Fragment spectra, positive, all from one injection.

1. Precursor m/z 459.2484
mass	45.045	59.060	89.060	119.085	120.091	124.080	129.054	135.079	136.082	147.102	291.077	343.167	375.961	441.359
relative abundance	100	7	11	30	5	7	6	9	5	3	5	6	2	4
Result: Fragments with one fitting formula: 89.060 C4H9O2+, 59.060 C2H7N2+. Retention 138.8 min.

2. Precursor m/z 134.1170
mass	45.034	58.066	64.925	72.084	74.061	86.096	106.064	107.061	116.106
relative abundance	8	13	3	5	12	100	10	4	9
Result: C6H16NO2+; most likely C6H15NO2 as [M+H]+. No structure assigned. Retention 138.6 min.
Peak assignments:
116.106 C6H14NO+ (loss of H2O)
86.096 C5H12N+ (loss of CH4O2)
74.061 C3H8NO+ (loss of C3H8O)
58.066 C3H8N+ (loss of C3H8O2)
45.034 C2H5O+ (loss of C4H11NO)

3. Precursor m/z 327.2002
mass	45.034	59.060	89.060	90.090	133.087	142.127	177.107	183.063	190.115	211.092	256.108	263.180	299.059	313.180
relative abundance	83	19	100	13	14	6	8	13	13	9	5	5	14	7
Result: Ion formula probably C14H31O8+. This ion alone may not settle the call. Retention 137.0 min.
Peak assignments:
133.087 C6H13O3+ (loss of C8H18O5)
89.060 C4H9O2+
45.034 C2H5O+

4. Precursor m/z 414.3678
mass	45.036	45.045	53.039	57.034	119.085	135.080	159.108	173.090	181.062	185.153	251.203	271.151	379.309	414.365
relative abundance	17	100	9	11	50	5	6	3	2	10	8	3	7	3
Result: Formula candidates: C23H48N3O3+ 0.54. Top candidate: [M+H]+ of C23H47N3O3. Under C23H48N3O3+: main product ions: 185.153 C11H21O2+, 135.080 C9H11O+, 119.085 C9H11+, 57.034 C3H5O+, 53.039 C4H5+. Retention 138.9 min.

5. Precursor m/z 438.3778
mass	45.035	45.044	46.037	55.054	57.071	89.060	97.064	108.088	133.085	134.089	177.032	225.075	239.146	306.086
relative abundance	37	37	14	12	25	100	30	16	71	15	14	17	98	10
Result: C23H52NO6+; most likely C23H48O6 as [M+NH4]+. No structure assigned. Retention 136.9 min.

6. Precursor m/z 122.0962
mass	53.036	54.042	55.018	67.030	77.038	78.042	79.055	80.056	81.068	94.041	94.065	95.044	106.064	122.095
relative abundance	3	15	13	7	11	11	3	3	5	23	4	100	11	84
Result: C8H12N+; most likely C8H11N as [M+H]+. No structure assigned. Retention 137.1 min.

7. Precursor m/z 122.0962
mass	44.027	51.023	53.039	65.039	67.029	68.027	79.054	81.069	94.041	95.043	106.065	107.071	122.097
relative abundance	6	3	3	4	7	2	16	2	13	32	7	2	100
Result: C8H12N+; most likely C8H11N as [M+H]+. No structure assigned. Retention 137.7 min.

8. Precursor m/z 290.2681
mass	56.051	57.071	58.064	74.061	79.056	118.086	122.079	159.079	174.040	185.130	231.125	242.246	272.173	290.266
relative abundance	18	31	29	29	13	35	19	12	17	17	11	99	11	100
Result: C16H36NO3+; most likely C16H35NO3 as [M+H]+. No structure assigned. Retention 138.1 min.
Chance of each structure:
16-hydroxypalmitic acid, O=C(O)CCCCCCCCCCCCCCCO as [M+NH4]+, p=0.13
N,N-bis(2-hydroxyethyl)dodecan-1-amine oxide, CCCCCCCCCCCC[N+]([O-])(CCO)CCO as [M+H]+, p=0.03
other, p=0.84
Peak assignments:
290.266 C16H36NO3+ (precursor)
242.246 C15H32NO+ (loss of CH4O2)
118.086 C5H12NO2+ (loss of C11H24O)
74.061 C3H8NO+
58.064 C3H8N+
57.071 C4H9+

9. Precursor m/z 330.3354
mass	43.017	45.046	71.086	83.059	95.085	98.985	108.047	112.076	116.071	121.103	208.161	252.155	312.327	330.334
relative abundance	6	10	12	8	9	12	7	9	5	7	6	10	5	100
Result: Ion formula probably C20H44NO2+. This scan alone may not settle the call. Retention 138.8 min.

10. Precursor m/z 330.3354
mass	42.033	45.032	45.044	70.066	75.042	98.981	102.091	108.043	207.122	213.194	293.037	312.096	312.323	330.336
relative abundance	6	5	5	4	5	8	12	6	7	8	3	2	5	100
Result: Fragments with one fitting formula: 70.066 C4H8N+, 45.032 C2H5O+, 42.033 C2H4N+. Often a marker: 70.066 (proline immonium); isomers are possible. Retention 137.3 min.

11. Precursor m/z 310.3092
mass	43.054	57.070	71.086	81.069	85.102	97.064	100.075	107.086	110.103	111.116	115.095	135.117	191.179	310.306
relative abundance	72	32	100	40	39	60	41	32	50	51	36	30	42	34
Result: C20H40NO+; most likely C20H39NO as [M+H]+. No structure assigned. Retention 138.4 min.
Peak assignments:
135.117 C10H15+ (loss of C10H25NO)
111.116 C8H15+ (loss of C12H25NO)
107.086 C8H11+
100.075 C5H10NO+
97.064 C6H9O+
85.102 C6H13+
81.069 C6H9+
71.086 C5H11+
57.070 C4H9+
43.054 C3H7+

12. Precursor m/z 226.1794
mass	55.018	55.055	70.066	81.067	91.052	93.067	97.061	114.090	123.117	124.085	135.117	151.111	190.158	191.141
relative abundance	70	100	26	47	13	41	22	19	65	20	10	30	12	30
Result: Ion formula probably C13H24NO2+. Retention 138.5 min.
Peak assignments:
190.158 C13H20N+ (loss of 2 H2O)
151.111 C10H15O+ (loss of C3H9NO)
135.117 C10H15+ (loss of C3H9NO2)
123.117 C9H15+ (loss of C4H9NO2)
114.090 C6H12NO+ (loss of C7H12O)
70.066 C4H8N+ (loss of C9H16O2)
55.055 C4H7+ (loss of C9H17NO2)
55.018 C3H3O+ (loss of C10H21NO)

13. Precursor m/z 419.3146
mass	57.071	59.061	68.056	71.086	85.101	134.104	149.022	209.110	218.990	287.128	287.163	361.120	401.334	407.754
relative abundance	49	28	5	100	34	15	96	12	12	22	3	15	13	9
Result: Ion formula probably C26H43O4+. This spectrum alone may not be enough to confirm it. Retention 138.2 min.

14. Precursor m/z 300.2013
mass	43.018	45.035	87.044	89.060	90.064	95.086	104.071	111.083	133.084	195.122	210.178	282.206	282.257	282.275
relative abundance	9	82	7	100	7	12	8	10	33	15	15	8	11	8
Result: [M+NH4]+ of C12H26O7, probably Hexaethylene glycol, OCCOCCOCCOCCOCCOCCO. Retention 138.4 min.
Chance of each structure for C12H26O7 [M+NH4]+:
Hexaethylene glycol, OCCOCCOCCOCCOCCOCCO, p=0.86
other, p=0.14
Peak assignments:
195.122 C8H19O5+ (loss of C4H11NO2)
95.086 C7H11+
89.060 C4H9O2+
87.044 C4H7O2+
45.035 C2H5O+
43.018 C2H3O+

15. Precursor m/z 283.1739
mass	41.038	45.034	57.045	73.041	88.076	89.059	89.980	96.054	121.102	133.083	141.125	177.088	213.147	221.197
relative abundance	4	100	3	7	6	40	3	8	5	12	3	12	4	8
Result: [M+H]+ of C12H26O7; best candidate, uncertain: Hexaethylene glycol, OCCOCCOCCOCCOCCOCCO. This ion alone may not settle the call. Retention 137.3 min.
Peak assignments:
121.102 C9H13+ (loss of C3H14O7)
89.059 C4H9O2+ (loss of C8H18O5)
45.034 C2H5O+
41.038 C3H5+

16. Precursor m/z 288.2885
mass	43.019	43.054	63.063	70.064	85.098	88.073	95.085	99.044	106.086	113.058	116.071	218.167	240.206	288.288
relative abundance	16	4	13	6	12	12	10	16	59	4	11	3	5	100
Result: C17H38NO2+; most likely C17H37NO2 as [M+H]+. No structure assigned. Retention 138.7 min.
Chance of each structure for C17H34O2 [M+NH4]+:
Methyl hexadecanoate, CCCCCCCCCCCCCCCC(=O)OC, p=0.07
FA 17:0, CCCCCCCCCCCCCCCCC(=O)O, p=0.04
other, p=0.89
Peak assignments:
288.288 C17H38NO2+ (precursor)
106.086 C4H12NO2+ (loss of C13H26)
95.085 C7H11+ (loss of C10H27NO2)
43.054 C3H7+
43.019 C2H3O+

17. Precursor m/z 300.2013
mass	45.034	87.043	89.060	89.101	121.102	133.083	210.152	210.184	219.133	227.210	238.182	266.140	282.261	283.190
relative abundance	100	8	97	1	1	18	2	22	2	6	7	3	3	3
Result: [M+NH4]+ of C12H26O7, probably Hexaethylene glycol, OCCOCCOCCOCCOCCOCCO. Retention 137.3 min.
Chance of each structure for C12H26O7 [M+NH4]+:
Hexaethylene glycol, OCCOCCOCCOCCOCCOCCO, p=0.89
other, p=0.11
Peak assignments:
89.060 C4H9O2+
87.043 C4H7O2+
45.034 C2H5O+

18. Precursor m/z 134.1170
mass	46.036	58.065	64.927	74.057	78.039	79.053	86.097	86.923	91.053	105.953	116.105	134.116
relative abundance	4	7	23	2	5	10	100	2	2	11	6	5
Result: C6H16NO2+; most likely C6H15NO2 as [M+H]+. No structure assigned. This scan alone may not settle the call. Retention 136.9 min.
Peak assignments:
134.116 C6H16NO2+ (precursor)
86.097 C5H12N+ (loss of CH4O2)
58.065 C3H8N+ (loss of C3H8O2)

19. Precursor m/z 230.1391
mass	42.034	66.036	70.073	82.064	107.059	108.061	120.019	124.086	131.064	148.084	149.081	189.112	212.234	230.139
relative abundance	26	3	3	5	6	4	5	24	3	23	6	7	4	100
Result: Ion formula probably C12H16N5+. This spectrum alone may not be enough to confirm it. Retention 137.4 min.
Peak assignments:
230.139 C12H16N5+ (precursor)
149.081 C7H9N4+ (loss of C5H7N)
124.086 C6H10N3+ (loss of C6H6N2)
82.064 C5H8N+ (loss of C7H8N4)
42.034 C2H4N+ (loss of C10H12N4)

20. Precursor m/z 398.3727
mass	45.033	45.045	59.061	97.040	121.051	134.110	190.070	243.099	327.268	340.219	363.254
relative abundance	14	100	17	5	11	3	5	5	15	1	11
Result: Fragments with one fitting formula: 59.061 C2H7N2+, 45.033 C2H5O+. Formula candidates: C23H48N3O2+ 0.29. Retention 138.5 min.

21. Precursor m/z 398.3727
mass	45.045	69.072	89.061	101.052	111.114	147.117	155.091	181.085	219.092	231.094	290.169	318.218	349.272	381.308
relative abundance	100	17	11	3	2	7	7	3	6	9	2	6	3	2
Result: Fragments with one fitting formula: 147.117 C11H15+, 89.061 C4H9O2+. Formula candidates: C23H48N3O2+ 0.25. Retention 137.8 min.

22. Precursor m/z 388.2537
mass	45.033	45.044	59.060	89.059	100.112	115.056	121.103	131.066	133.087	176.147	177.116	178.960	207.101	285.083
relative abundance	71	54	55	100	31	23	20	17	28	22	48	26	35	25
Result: Ion formula probably C16H38NO9+. Retention 137.8 min.
Peak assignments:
207.101 C12H15O3+ (loss of C4H23NO6)
177.116 C11H15NO+•
133.087 C6H13O3+
89.059 C4H9O2+
45.033 C2H5O+

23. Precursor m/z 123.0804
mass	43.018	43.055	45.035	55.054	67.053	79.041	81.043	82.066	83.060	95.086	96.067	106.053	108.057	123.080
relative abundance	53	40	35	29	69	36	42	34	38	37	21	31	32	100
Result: Mass differences fit NH3 to 106.053, CO to 95.086, C6H6 to 45.035. Fragments with one fitting formula: 95.086 C7H11+, 82.066 C5H8N+, 55.054 C4H7+, 45.035 C2H5O+, 43.055 C3H7+, 43.018 C2H3O+. Retention 136.8 min.

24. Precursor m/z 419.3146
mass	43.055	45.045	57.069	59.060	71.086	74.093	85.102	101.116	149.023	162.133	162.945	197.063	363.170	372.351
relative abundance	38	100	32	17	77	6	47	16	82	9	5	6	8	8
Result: Ion formula probably C26H43O4+. This spectrum alone may not be enough to confirm it. Retention 137.6 min.
Peak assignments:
149.023 C8H5O3+
85.102 C6H13+
71.086 C5H11+
57.069 C4H9+
43.055 C3H7+

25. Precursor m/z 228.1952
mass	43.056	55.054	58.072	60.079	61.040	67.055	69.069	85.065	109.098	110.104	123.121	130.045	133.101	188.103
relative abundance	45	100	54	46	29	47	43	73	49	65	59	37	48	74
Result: C13H26NO2+; most likely C13H25NO2 as [M+H]+. No structure assigned. Much of the strong signal is not assigned to this ion. Retention 138.9 min.

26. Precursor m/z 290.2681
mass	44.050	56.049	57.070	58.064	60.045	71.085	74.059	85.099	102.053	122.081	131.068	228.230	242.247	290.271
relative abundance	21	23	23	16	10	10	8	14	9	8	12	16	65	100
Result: [M+H]+ of C16H35NO3; a weak lead is N,N-bis(2-hydroxyethyl)dodecan-1-amine oxide, CCCCCCCCCCCC[N+]([O-])(CCO)CCO or something close to it. Retention 137.5 min.
Chance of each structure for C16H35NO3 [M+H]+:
N,N-bis(2-hydroxyethyl)dodecan-1-amine oxide, CCCCCCCCCCCC[N+]([O-])(CCO)CCO, p=0.62
other, p=0.38
Peak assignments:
290.271 C16H36NO3+ (precursor)
242.247 C15H32NO+ (loss of CH4O2)
228.230 C14H30NO+ (loss of C2H6O2)
122.081 C4H12NO3+ (loss of C12H24)
74.059 C3H8NO+
71.085 C5H11+
60.045 C2H6NO+
58.064 C3H8N+
57.070 C4H9+
56.049 C3H6N+
44.050 C2H6N+

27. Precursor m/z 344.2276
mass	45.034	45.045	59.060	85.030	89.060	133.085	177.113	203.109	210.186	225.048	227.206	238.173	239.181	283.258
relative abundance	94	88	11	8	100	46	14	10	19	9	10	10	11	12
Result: Fragments with one fitting formula: 89.060 C4H9O2+, 59.060 C2H7N2+, 45.034 C2H5O+. Often a marker: 89.060 (polyethylene glycol unit); isomers are possible. Retention 137.7 min.

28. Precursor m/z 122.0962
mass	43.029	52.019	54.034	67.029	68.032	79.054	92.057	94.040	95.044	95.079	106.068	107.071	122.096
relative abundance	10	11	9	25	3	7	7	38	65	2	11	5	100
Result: Ion formula probably C8H12N+. This spectrum alone may not be enough to confirm it. Retention 138.5 min.

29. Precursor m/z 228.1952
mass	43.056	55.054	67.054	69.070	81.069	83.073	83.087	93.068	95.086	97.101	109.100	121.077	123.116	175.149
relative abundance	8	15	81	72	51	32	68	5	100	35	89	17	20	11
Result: C13H26NO2+; most likely C13H25NO2 as [M+H]+. No structure assigned. Retention 138.4 min.
Peak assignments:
175.149 C13H19+ (loss of 2 H2O + NH3)
123.116 C9H15+ (loss of C4H11NO2)
97.101 C7H13+ (loss of C6H13NO2)
95.086 C7H11+ (loss of C6H15NO2)
83.087 C6H11+ (loss of C7H15NO2)
81.069 C6H9+ (loss of C7H17NO2)
69.070 C5H9+ (loss of C8H17NO2)
67.054 C5H7+ (loss of C8H19NO2)
55.054 C4H7+ (loss of C9H19NO2)

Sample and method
Organism: Homo sapiens
Acquired on: 6545 Q-TOF LC/MS
Project: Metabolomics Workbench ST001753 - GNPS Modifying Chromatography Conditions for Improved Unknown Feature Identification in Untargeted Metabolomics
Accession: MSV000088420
